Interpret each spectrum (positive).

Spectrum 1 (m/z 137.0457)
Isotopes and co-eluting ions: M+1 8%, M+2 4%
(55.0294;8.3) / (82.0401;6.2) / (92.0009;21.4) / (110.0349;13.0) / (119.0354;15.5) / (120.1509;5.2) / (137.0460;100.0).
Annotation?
[M+H]+ of C5H4N4O; a weak lead is Allopurinol, Oc1ncnc2n[nH]cc12 or something close to it. RT = 6.3 min CE 53.
Possible structures for C5H4N4O [M+H]+ (probability): Allopurinol, Oc1ncnc2n[nH]cc12 0.27; Hypoxanthine, Oc1ncnc2nc[nH]c12 0.25; 2-Hydroxypurine, O=c1ncc2[nH]cnc2[nH]1 0.06; other 0.42
Fragment ions: 137.0460 precursor; 119.0354 C5H3N4+ (H2O lost); 110.0349 C4H4N3O+ (HCN lost); 92.0009 C4N2O+•; 82.0401 C3H4N3+ (C2HNO lost); 55.0294 C2H3N2+ (C3H2N2O lost)

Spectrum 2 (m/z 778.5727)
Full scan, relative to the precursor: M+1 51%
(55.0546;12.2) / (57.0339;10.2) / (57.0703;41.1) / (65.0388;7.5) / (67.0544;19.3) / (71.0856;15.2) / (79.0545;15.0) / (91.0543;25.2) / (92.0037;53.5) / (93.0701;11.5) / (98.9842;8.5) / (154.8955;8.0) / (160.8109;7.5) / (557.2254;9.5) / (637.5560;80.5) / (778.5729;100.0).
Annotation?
Neutral losses: C2H8NO4P to 637.5560. Small ions: 93.0701 C7H9+, 91.0543 C7H7+, 79.0545 C6H7+, 71.0856 C5H11+, 67.0544 C5H7+, 65.0388 C5H5+, 57.0703 C4H9+, 57.0339 C3H5O+, 55.0546 C4H7+. Commonly read as 91.0543 (benzyl or tropylium), though other structures fit. No confident formula. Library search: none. RT = 6.6 min CE 53.

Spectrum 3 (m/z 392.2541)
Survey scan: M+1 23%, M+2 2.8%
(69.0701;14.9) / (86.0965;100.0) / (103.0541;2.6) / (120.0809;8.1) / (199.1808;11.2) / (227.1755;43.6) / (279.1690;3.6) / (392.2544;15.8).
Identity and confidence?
[M+H]+ of C21H33N3O4; a weak lead is Leu-Leu-Phe, CC(C)CC(N)C(=O)NC(CC(C)C)C(=O)NC(Cc1ccccc1)C(=O)O or something close to it. Class: Polypeptides. RT = 7.0 min CE 53.
Possible structures for C21H33N3O4 [M+H]+ (probability): Leu-Leu-Phe, CC(C)CC(N)C(=O)NC(CC(C)C)C(=O)NC(Cc1ccccc1)C(=O)O 0.21; Ile-Leu-Phe, CCC(C)C(N)C(=O)NC(CC(C)C)C(=O)NC(Cc1ccccc1)C(=O)O 0.05; Leu-Ile-Phe, CCC(C)C(NC(=O)C(N)CC(C)C)C(=O)NC(Cc1ccccc1)C(=O)O 0.05; Ile-Ile-Phe, CCC(C)C(N)C(=O)NC(C(=O)NC(Cc1ccccc1)C(=O)O)C(C)CC 0.04; other 0.65
Fragment ions: 392.2544 precursor; 227.1755 C12H23N2O2+; 199.1808 C11H23N2O+; 120.0809 C8H10N+; 86.0965 C5H12N+; 69.0701 C5H9+

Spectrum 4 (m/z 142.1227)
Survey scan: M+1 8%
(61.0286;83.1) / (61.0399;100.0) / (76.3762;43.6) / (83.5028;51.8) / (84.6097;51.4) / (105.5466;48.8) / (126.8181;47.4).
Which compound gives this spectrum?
Best ion formula, uncertain: C8H16NO+. This scan alone may not settle the call. Much of the strong signal is not assigned to this ion. RT = 7.0 min CE 53.

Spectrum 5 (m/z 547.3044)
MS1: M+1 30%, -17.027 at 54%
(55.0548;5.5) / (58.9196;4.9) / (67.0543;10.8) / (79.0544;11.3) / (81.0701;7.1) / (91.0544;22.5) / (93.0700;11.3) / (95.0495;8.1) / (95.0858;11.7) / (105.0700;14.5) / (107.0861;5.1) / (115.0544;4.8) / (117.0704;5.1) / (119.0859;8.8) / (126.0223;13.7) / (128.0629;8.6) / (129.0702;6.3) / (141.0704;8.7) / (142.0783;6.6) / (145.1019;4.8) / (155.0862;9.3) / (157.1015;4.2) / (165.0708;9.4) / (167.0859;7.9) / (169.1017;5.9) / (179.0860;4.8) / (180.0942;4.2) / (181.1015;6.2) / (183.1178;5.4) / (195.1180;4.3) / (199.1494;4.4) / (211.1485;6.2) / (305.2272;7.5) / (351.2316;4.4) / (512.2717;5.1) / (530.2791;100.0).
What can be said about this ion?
Neutral losses: NH3 to 530.2791. Small ions: 169.1017 C13H13+, 167.0859 C13H11+, 141.0704 C11H9+, 129.0702 C10H9+, 119.0859 C9H11+, 117.0704 C9H9+, 107.0861 C8H11+, 105.0700 C8H9+, 95.0858 C7H11+, 95.0495 C6H7O+, 93.0700 C7H9+, 91.0544 C7H7+, 81.0701 C6H9+, 79.0544 C6H7+, 67.0543 C5H7+. Commonly read as 91.0544 (benzyl or tropylium), though other structures fit. Candidate ion formulas, none certain: C28H44N4O5P+ (95% of fragment height). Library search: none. RT = 7.1 min CE 53.

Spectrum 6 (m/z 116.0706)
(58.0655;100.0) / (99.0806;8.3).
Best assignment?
Likely formula C5H9NO2 ([M+H]+, ion C5H10NO2+). The spectrum may be mixed. RT = 7.1 min CE 53.
Fragment ions: 58.0655 C3H8N+ (C2H2O2 lost)

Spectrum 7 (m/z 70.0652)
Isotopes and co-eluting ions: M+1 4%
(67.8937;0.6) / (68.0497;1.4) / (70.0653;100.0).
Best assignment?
Best ion formula, uncertain: C4H8N+. May be an in-source fragment. RT = 7.2 min CE 53.

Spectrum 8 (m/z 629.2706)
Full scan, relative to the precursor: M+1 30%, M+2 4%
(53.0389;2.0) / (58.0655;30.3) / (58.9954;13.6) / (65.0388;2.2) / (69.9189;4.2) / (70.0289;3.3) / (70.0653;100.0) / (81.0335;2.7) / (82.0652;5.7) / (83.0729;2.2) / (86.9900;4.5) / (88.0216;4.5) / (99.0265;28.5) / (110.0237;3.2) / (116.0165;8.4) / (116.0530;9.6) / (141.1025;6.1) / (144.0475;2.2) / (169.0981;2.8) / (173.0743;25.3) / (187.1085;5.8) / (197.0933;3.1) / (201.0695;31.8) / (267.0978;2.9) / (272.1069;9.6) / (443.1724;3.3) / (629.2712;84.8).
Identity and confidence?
Small ions: 141.1025 C7H13N2O+, 82.0652 C5H8N+, 70.0653 C4H8N+, 58.0655 C3H8N+. Commonly read as 70.0653 (proline immonium), though other structures fit. Candidate ion formulas, none certain: C33H45N2O6S2+ (94% of fragment height). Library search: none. RT = 7.2 min CE 53.

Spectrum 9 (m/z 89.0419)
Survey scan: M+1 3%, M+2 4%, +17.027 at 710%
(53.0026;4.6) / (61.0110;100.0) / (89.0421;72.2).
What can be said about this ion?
Likely formula C4H8S ([M+H]+, ion C4H9S+). RT = 7.5 min CE 53.
Possible structures for C4H8S [M+H]+ (probability): Tetrahydrothiophene, C1CCSC1 0.40; CS12CC1C2 0.04; but-2-ene-2-thiol, CC=C(C)S 0.03; 1-(methylthio)prop-1-ene, CC=CSC 0.03; other 0.50
Fragment ions: 89.0421 precursor; 61.0110 C2H5S+ (C2H4 lost)

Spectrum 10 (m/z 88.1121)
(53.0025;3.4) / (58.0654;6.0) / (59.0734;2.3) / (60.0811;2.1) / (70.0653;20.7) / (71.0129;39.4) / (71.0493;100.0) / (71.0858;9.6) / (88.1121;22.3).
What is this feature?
Composition C5H14N+; not identified further. Much of the strong signal is not assigned to this ion. The spectrum may be mixed. RT = 7.5 min CE 53.

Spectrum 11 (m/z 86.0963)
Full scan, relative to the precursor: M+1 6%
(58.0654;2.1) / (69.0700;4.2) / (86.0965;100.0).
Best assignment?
Likely formula C5H11N ([M+H]+, ion C5H12N+). RT = 7.6 min CE 53.
Fragment ions: 86.0965 precursor; 69.0700 C5H9+ (NH3 lost); 58.0654 C3H8N+ (C2H4 lost)

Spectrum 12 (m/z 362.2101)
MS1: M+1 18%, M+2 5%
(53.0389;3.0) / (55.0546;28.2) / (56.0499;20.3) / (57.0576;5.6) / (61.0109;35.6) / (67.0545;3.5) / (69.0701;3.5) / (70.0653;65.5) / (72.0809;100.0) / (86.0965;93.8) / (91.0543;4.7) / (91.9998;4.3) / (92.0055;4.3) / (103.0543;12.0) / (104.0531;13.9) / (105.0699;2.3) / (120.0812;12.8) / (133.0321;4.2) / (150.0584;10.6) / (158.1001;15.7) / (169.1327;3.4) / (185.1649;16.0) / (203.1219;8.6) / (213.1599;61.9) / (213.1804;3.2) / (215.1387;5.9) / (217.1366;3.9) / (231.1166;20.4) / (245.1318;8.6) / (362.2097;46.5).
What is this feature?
Small ions: 120.0812 C8H10N+, 103.0543 C8H7+, 86.0965 C5H12N+, 72.0809 C4H10N+, 70.0653 C4H8N+, 56.0499 C3H6N+, 55.0546 C4H7+. Commonly read as 86.0965 (leucine or isoleucine immonium), 70.0653 (proline immonium), though other structures fit. Candidate ion formulas, none certain: C16H32N3O4S+ (98% of fragment height). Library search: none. RT = 7.6 min CE 53.

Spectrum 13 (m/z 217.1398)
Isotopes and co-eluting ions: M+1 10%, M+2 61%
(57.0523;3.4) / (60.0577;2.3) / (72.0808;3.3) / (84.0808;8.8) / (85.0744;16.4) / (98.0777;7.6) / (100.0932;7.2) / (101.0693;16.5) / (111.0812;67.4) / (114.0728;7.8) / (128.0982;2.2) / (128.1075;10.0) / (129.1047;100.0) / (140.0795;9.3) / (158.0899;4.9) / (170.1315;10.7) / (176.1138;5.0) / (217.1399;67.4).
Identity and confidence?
No confident formula. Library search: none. RT = 7.9 min CE 53.

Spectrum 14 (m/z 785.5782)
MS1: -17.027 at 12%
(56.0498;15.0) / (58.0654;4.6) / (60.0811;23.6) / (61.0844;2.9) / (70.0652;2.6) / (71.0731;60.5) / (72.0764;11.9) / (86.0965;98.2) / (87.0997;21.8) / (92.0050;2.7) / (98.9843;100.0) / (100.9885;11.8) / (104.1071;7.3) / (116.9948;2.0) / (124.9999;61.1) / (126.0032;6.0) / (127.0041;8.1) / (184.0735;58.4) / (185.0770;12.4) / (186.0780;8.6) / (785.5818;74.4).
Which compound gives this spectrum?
Small ions: 104.1071 C5H14NO+, 86.0965 C5H12N+, 60.0811 C3H10N+, 56.0498 C3H6N+. No confident formula. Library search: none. RT = 8.2 min CE 53.

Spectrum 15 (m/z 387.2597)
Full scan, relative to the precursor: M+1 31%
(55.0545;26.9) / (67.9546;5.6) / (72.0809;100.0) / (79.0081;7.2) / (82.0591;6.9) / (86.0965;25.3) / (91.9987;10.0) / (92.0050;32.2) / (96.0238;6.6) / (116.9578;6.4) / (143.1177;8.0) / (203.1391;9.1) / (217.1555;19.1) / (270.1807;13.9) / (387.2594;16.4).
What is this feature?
Small ions: 143.1177 C7H15N2O+, 86.0965 C5H12N+, 72.0809 C4H10N+, 55.0545 C4H7+. Commonly read as 86.0965 (leucine or isoleucine immonium), though other structures fit. No confident formula. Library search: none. RT = 8.3 min CE 53.

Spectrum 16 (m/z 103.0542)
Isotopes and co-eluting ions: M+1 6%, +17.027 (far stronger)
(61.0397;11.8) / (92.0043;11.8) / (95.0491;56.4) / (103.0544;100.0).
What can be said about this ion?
Best ion formula, uncertain: C8H7+. May be an in-source fragment. RT = 8.3 min CE 53.

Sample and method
Species: Mus musculus
Mass spectrometer: Thermo Q Exactive Orbitrap
Study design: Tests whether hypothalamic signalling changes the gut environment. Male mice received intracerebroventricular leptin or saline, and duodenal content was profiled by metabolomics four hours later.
Sample: treatment: intracerebroventricular leptin; time: 4 h after injection; dose: 3 µg per mouse; material: duodenum intestinal content; treatment group: Leptin
Data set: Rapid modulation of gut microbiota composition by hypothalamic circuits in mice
